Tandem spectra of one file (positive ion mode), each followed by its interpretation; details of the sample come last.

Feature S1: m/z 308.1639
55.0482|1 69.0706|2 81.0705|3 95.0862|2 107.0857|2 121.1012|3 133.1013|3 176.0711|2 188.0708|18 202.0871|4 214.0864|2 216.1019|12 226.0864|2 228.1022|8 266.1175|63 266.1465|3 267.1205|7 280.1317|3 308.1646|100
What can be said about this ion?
No formula scored well. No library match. Observed at 9.3 min.

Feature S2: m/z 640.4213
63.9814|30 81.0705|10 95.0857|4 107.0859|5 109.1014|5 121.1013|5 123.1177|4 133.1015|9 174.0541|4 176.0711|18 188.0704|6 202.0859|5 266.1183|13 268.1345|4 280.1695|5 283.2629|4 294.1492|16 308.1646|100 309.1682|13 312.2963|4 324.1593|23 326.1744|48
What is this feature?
Small ions: 133.1015 C10H13+, 81.0705 C6H9+. No formula scored well. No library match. Observed at 9.2 min.

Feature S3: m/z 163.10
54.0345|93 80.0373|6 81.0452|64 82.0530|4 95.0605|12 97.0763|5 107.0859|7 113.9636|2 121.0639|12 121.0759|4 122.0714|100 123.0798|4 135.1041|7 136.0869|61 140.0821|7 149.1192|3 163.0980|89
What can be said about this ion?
Small ions: 107.0859 C8H11+, 81.0452 C4H5N2+, 54.0345 C3H4N+. No formula scored well. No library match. Observed at 9.1 min.

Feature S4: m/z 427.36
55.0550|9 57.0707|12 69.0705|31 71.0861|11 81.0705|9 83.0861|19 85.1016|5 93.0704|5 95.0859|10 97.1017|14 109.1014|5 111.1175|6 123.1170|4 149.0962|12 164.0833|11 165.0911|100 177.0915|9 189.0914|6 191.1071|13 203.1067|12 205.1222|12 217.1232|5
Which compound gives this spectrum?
Small ions: 111.1175 C8H15+, 109.1014 C8H13+, 97.1017 C7H13+, 95.0859 C7H11+, 83.0861 C6H11+, 81.0705 C6H9+, 71.0861 C5H11+, 69.0705 C5H9+, 57.0707 C4H9+, 55.0550 C4H7+. No formula scored well. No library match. Observed at 9.2 min.

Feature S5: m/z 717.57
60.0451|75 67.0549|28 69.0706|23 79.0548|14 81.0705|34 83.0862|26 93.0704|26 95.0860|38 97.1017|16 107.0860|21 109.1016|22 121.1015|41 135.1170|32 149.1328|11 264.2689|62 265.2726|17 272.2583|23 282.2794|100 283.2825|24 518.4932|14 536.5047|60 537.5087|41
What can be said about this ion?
Small ions: 149.1328 C11H17+, 135.1170 C10H15+, 109.1016 C8H13+, 107.0860 C8H11+, 97.1017 C7H13+, 95.0860 C7H11+, 93.0704 C7H9+, 83.0862 C6H11+, 81.0705 C6H9+, 79.0548 C6H7+, 69.0706 C5H9+, 67.0549 C5H7+, 60.0451 C2H6NO+. No formula scored well. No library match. Observed at 9.2 min.

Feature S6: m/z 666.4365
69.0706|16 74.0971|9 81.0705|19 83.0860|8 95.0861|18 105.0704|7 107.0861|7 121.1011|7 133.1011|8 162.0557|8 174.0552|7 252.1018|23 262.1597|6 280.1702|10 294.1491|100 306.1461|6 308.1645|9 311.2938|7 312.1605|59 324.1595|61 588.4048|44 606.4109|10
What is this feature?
Small ions: 133.1011 C10H13+, 107.0861 C8H11+, 105.0704 C8H9+, 95.0861 C7H11+, 83.0860 C6H11+, 81.0705 C6H9+, 74.0971 C4H12N+, 69.0706 C5H9+. No formula scored well. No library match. Observed at 9.2 min.

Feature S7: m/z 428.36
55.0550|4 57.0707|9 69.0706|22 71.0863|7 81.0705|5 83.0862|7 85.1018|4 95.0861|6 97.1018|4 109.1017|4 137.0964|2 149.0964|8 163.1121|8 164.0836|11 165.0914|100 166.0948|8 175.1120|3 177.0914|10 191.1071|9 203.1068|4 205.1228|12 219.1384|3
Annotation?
Small ions: 163.1121 C11H15O+, 149.0964 C10H13O+, 95.0861 C7H11+, 83.0862 C6H11+, 81.0705 C6H9+, 71.0863 C5H11+, 69.0706 C5H9+, 57.0707 C4H9+. No formula scored well. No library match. Observed at 9.1 min.

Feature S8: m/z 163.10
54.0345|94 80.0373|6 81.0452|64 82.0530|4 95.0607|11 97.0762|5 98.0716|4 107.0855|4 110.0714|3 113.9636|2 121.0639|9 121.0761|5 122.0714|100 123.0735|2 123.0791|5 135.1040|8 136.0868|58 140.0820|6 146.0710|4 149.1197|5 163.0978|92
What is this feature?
Small ions: 95.0607 C5H7N2+, 81.0452 C4H5N2+, 54.0345 C3H4N+. No formula scored well. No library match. Observed at 9.2 min.

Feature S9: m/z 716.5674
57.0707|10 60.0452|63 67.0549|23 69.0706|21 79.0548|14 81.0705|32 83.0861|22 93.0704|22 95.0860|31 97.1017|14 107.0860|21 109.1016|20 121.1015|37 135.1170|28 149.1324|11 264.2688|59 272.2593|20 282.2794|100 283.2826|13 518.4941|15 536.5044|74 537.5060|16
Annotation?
Small ions: 149.1324 C11H17+, 135.1170 C10H15+, 109.1016 C8H13+, 107.0860 C8H11+, 97.1017 C7H13+, 95.0860 C7H11+, 93.0704 C7H9+, 83.0861 C6H11+, 81.0705 C6H9+, 79.0548 C6H7+, 69.0706 C5H9+, 67.0549 C5H7+, 60.0452 C2H6NO+, 57.0707 C4H9+. No formula scored well. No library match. Observed at 9.3 min.

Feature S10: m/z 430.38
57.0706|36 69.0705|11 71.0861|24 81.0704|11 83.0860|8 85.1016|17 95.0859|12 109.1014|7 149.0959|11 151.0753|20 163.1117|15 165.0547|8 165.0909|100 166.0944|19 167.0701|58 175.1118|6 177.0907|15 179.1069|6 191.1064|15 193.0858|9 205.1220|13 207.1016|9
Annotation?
Small ions: 109.1014 C8H13+, 95.0859 C7H11+, 85.1016 C6H13+, 83.0860 C6H11+, 81.0704 C6H9+, 71.0861 C5H11+, 69.0705 C5H9+, 57.0706 C4H9+. No formula scored well. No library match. Observed at 9.2 min.

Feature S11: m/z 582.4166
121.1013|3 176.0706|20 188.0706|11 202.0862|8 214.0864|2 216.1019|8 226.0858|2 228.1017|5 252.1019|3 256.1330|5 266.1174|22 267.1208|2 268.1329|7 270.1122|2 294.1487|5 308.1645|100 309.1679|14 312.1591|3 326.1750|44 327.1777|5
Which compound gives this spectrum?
No formula scored well. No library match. Observed at 9.3 min.

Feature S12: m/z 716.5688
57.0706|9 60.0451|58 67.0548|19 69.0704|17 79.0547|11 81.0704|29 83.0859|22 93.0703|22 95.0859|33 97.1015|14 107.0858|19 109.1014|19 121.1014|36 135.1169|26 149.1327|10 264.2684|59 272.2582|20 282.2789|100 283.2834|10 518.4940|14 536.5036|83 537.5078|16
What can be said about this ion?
Small ions: 149.1327 C11H17+, 135.1169 C10H15+, 109.1014 C8H13+, 107.0858 C8H11+, 97.1015 C7H13+, 95.0859 C7H11+, 93.0703 C7H9+, 83.0859 C6H11+, 81.0704 C6H9+, 79.0547 C6H7+, 69.0704 C5H9+, 67.0548 C5H7+, 60.0451 C2H6NO+, 57.0706 C4H9+. No formula scored well. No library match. Observed at 9.2 min.

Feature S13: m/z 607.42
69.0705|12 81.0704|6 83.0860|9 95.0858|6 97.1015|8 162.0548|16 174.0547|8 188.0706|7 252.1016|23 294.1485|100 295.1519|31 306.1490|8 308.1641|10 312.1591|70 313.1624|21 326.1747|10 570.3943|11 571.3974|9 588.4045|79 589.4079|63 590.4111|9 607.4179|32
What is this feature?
Tentative composition C38H56NO5+. What was isolated is the M+1 isotope of that ion. Observed at 9.2 min.

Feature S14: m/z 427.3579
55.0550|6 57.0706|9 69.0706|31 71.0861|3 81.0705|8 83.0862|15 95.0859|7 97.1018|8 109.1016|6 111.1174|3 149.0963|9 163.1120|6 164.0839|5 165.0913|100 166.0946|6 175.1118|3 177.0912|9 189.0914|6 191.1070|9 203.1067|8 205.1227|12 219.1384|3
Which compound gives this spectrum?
Small ions: 109.1016 C8H13+, 97.1018 C7H13+, 95.0859 C7H11+, 83.0862 C6H11+, 81.0705 C6H9+, 69.0706 C5H9+, 57.0706 C4H9+, 55.0550 C4H7+. No formula scored well. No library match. Observed at 9.1 min.

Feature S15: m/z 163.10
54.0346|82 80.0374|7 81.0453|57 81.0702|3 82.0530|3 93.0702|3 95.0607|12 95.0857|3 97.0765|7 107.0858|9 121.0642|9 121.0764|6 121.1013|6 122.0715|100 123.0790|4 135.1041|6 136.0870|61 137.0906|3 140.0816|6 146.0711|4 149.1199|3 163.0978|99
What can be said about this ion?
Small ions: 122.0715 C6H8N3+, 121.0764 C7H9N2+, 107.0858 C8H11+, 95.0607 C5H7N2+, 81.0453 C4H5N2+, 54.0346 C3H4N+. No formula scored well. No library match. Observed at 9.3 min.

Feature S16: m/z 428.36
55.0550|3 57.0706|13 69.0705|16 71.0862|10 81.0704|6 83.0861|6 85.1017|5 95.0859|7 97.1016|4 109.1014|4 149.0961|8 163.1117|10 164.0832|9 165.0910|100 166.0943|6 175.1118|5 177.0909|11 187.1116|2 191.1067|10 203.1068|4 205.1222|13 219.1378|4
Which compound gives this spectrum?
Tentative composition C29H47O2+. What was isolated is the M+1 isotope of that ion. Observed at 9.2 min.

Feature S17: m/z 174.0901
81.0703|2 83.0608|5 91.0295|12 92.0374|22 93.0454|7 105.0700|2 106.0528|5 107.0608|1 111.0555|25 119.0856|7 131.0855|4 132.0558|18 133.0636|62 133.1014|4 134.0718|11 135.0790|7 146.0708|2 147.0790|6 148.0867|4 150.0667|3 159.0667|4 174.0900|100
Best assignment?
Small ions: 132.0558 C7H6N3+, 131.0855 C10H11+, 119.0856 C9H11+. No formula scored well. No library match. Observed at 9.3 min.

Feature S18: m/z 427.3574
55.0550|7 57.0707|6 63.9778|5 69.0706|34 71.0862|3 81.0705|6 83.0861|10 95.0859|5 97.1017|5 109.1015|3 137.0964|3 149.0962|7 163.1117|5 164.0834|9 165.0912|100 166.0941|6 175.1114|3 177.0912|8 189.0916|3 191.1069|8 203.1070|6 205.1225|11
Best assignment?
Small ions: 83.0861 C6H11+, 81.0705 C6H9+, 69.0706 C5H9+, 57.0707 C4H9+, 55.0550 C4H7+. No formula scored well. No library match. Observed at 9.2 min.

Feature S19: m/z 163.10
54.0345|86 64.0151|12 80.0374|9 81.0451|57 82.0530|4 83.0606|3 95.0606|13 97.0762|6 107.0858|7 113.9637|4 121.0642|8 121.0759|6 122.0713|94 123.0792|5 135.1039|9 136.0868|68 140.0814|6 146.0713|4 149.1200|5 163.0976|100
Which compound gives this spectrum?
Small ions: 107.0858 C8H11+, 95.0606 C5H7N2+, 81.0451 C4H5N2+, 54.0345 C3H4N+. No formula scored well. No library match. Observed at 9.3 min.

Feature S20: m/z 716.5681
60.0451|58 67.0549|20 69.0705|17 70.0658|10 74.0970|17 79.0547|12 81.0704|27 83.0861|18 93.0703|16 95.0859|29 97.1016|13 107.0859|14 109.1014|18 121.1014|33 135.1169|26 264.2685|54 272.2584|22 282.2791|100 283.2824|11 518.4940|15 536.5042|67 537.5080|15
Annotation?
Small ions: 135.1169 C10H15+, 109.1014 C8H13+, 107.0859 C8H11+, 97.1016 C7H13+, 95.0859 C7H11+, 93.0703 C7H9+, 83.0861 C6H11+, 81.0704 C6H9+, 79.0547 C6H7+, 74.0970 C4H12N+, 70.0658 C4H8N+, 69.0705 C5H9+, 67.0549 C5H7+, 60.0451 C2H6NO+. No formula scored well. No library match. Observed at 9.1 min.

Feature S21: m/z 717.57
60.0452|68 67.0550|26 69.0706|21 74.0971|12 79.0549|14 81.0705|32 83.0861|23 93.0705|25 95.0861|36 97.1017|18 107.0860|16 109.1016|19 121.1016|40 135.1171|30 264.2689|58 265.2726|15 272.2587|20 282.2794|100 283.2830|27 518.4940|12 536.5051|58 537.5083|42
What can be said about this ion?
Small ions: 135.1171 C10H15+, 109.1016 C8H13+, 107.0860 C8H11+, 97.1017 C7H13+, 95.0861 C7H11+, 93.0705 C7H9+, 83.0861 C6H11+, 81.0705 C6H9+, 79.0549 C6H7+, 74.0971 C4H12N+, 69.0706 C5H9+, 67.0550 C5H7+, 60.0452 C2H6NO+. No formula scored well. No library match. Observed at 9.1 min.

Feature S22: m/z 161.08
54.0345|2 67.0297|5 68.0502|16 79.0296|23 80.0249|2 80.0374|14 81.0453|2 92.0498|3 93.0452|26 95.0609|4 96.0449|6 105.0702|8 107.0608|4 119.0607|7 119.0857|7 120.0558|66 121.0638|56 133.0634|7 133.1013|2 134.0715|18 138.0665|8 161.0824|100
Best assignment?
Small ions: 107.0608 C6H7N2+, 96.0449 C5H6NO+, 95.0609 C5H7N2+, 93.0452 C5H5N2+, 92.0498 C6H6N+, 79.0296 C4H3N2+, 68.0502 C4H6N+, 67.0297 C3H3N2+. No formula scored well. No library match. Observed at 9.2 min.

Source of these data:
Source: Euphorbiaceae
Mass spectrometer: Q-Exactive Plus
Preparation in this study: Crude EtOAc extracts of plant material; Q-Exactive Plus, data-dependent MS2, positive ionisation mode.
Material: plant crude extract
Method: Q-Exactive Plus, ddMS2, positive mode
Extract: ethyl acetate
Setting: New Caledonia
Data set: New Caledonian Euphorbiaceae part1
Accession: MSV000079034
